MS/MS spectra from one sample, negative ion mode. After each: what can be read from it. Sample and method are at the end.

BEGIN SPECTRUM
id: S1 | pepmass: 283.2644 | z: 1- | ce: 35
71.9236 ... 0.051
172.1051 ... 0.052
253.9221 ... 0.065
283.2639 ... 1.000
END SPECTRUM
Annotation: Tentative composition C18H35O2-. Observed at 686 s.

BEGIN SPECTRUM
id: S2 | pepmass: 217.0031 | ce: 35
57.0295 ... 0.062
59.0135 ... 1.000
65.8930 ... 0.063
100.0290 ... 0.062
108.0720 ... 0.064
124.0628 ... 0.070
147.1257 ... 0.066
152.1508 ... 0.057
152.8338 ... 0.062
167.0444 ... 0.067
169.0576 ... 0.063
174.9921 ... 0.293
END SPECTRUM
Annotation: Mass differences fit C2H2O to 174.9921. Candidate ion formulas, none certain: C4H11O6P2-, score 0.17. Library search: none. Observed at 686 s.

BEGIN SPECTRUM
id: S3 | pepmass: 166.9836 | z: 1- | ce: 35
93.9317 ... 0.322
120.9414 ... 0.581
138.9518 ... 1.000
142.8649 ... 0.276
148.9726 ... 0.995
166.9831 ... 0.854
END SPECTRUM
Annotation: Reads as inorganic or metal-containing ion. Observed at 686 s.

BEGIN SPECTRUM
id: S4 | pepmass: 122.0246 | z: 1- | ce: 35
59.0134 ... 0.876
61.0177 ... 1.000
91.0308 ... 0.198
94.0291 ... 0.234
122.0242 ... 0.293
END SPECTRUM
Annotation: The ion is C6H4NO2-. This scan alone may not settle the call. Observed at 687 s.

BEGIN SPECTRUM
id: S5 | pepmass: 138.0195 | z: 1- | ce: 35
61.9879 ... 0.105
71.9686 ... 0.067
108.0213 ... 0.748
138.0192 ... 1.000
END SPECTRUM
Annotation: Tentative composition C6H4NO3-. Observed at 688 s.

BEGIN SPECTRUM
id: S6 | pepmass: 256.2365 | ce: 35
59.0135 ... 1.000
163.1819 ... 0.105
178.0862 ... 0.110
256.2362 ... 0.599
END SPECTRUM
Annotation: C16H31O2-; most likely C16H32O2 as [M-H]-. No structure assigned. What was isolated is the M+1 isotope of that ion. Observed at 688 s.

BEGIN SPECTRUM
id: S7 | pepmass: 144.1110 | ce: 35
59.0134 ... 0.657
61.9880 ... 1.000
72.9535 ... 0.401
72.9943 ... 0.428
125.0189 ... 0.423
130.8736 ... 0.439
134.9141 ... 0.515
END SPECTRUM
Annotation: Tentative composition C8H15O2-. What was isolated is the M+1 isotope of that ion. Observed at 688 s.

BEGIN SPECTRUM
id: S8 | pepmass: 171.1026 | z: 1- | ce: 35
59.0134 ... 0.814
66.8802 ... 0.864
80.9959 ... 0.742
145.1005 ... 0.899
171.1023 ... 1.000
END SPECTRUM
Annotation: The ion is C9H15O3-. This scan alone may not settle the call. Much of the strong signal is not assigned to this ion. The spectrum may be mixed. Observed at 688 s.

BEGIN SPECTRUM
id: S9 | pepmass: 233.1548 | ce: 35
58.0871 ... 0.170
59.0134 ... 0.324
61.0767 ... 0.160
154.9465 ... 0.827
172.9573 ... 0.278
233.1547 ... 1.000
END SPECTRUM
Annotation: Tentative composition C15H21O2-. This scan alone may not settle the call. Much of the strong signal is not assigned to this ion. Observed at 689 s.

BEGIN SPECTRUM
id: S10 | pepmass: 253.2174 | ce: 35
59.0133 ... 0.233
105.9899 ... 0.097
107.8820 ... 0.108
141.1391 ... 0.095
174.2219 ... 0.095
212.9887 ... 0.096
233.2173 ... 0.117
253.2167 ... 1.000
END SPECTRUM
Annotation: Tentative composition C16H29O2-. Observed at 689 s.

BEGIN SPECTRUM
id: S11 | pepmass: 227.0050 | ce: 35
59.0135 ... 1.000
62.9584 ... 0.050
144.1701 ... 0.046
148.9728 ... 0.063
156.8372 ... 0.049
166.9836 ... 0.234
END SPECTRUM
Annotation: Mass differences fit C2H4O2 to 166.9836. Candidate ion formulas, none certain: C6H11O5S2-, score 0.57; C8H8N2O2PS-, score 0.10. If right, neutral C6H12O5S2, [M-H]-. Under C6H11O5S2-: fragment formulas: 166.9836 C4H7O3S2-, 148.9728 C4H5O2S2-, 59.0135 C2H3O2-. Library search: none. Observed at 689 s.

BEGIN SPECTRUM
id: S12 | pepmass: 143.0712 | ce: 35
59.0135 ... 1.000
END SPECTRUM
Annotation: C7H11O3-; most likely C7H12O3 as [M-H]-. No structure assigned. The spectrum may be mixed. Observed at 690 s.
Peak formulas, by exact mass: 59.0135: C2H3O2- loss of C5H8O

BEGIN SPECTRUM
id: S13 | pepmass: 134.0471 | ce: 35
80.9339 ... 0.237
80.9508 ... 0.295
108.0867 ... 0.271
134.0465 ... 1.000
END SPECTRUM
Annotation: Tentative composition C5H4N5-. This scan alone may not settle the call. Observed at 690 s.

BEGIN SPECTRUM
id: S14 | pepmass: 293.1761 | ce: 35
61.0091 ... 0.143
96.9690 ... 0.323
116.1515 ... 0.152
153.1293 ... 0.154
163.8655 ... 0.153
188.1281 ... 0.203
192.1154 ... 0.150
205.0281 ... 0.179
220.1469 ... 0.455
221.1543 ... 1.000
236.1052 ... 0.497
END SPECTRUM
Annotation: The ion is C17H25O4-. This scan alone may not settle the call. Observed at 690 s.
Peak formulas, by exact mass: 192.1154: C12H16O2-•; 220.1469: C14H20O2-•; 221.1543: C14H21O2- loss of C3H4O2; 236.1052: C13H16O4-•

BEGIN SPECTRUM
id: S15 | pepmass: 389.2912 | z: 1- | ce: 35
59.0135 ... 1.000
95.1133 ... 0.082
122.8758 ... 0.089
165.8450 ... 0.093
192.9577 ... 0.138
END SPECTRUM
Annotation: Tentative composition C21H41O6-. Observed at 690 s.
Peak formulas, by exact mass: 59.0135: C2H3O2-

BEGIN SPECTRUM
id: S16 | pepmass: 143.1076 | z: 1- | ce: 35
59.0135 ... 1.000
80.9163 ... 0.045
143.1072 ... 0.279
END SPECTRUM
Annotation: C8H15O2-; most likely C8H16O2 as [M-H]-. No structure assigned. Observed at 691 s.
Peak formulas, by exact mass: 59.0135: C2H3O2- loss of C6H12; 143.1072: C8H15O2- (precursor)
Chance of each structure for C8H16O2 [M-H]-: octanoate, CCCCCCCC(=O)O, p=33%; Hexyl acetate, CCCCCCOC(C)=O, p=4%; none of these, p=63%

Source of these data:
Organism: Vibrio cholerae
Mass spectrometer: Thermo Fusion Orbitrap
Strain: N16961 background
Method: hilic neg
Material: bacterial cells
Data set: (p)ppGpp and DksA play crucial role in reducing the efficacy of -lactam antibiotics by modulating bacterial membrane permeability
